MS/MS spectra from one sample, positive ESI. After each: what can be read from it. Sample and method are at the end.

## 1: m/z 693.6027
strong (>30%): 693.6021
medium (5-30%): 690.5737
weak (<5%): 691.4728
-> Tentative composition C43H81O6+. This ion alone may not settle the call. Retention time: 619 s.

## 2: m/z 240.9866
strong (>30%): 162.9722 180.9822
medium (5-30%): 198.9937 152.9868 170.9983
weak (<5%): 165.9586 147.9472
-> Reads as inorganic or metal-containing ion. Confidence 0.80. Retention time: 673 s.

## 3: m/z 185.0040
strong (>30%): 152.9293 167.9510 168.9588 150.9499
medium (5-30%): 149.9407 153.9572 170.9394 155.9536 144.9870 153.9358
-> Reads as inorganic or metal-containing ion. Confidence 0.65. Retention time: 680 s.

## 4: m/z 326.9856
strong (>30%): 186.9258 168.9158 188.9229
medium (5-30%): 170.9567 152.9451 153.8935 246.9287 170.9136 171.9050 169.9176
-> Reads as inorganic or metal-containing ion. Confidence 0.80. Retention time: 688 s.

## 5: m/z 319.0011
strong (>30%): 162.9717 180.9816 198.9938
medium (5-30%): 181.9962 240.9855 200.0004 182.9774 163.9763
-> Reads as inorganic or metal-containing ion. Confidence 0.80. Retention time: 703 s.

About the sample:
Instrument: maXis
Method: LC-MS/MS, maXis Q-ToF, positive mode
Run type: standard
Material: synthetic acyl ester mixture with fatty acid C20:0
Data set: Synthetic mixtures of acyl esters
